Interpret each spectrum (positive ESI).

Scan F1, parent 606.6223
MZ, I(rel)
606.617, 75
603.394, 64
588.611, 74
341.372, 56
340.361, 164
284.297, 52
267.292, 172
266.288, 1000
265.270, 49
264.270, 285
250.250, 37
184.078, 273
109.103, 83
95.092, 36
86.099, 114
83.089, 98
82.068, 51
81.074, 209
Best ion formula, uncertain: C40H80NO2+. This scan alone may not settle the call. Much of the strong signal is not assigned to this ion. Retention 7.5 min.

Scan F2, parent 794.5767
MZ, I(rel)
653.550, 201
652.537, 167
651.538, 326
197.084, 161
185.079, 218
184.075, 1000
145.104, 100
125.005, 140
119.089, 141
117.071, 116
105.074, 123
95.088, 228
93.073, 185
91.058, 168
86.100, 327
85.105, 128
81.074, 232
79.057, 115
The ion is C45H81NO8P+. This scan alone may not settle the call. Retention 7.6 min.

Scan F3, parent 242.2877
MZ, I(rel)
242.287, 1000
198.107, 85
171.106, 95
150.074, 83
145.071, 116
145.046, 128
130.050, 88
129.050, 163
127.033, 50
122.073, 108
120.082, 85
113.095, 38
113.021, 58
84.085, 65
Formula: undetermined. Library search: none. Retention 8.0 min.

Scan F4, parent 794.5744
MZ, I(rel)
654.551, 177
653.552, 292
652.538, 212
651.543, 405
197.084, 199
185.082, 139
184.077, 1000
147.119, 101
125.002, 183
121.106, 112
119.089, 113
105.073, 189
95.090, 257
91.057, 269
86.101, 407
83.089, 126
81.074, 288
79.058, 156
Mass differences fit C2H8NO4P to 653.552. The ion is C45H81NO8P+. Retention 7.5 min.

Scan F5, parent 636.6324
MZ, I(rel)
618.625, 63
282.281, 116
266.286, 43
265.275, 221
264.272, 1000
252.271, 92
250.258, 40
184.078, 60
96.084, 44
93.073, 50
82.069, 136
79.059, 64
Best ion formula, uncertain: C41H82NO3+. This scan alone may not settle the call. Much of the strong signal is not assigned to this ion. Retention 7.5 min.

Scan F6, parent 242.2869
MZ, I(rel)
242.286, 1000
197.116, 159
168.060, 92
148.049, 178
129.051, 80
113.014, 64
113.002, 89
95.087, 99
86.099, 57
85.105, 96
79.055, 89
The ion is C16H36N+. This scan alone may not settle the call. Retention 8.1 min.

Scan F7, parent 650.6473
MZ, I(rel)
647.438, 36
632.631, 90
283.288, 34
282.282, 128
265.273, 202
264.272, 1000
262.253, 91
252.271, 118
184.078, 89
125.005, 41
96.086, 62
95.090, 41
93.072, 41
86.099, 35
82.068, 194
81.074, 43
The ion is C42H84NO3+. This scan alone may not settle the call. Much of the strong signal is not assigned to this ion. Retention 7.7 min.

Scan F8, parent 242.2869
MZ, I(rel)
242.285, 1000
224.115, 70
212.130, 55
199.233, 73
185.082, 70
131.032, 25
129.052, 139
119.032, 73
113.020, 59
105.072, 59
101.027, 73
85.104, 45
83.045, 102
The ion is C16H36N+. This scan alone may not settle the call. Retention 8.1 min.

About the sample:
Sample origin: Mus musculus
Mass spectrometer: maXis
Health: acute Trypanosoma cruzi infection (Chagas disease)
Material: heart tissue
Project: Heart sections from Trypanosoma cruzi-infected mice
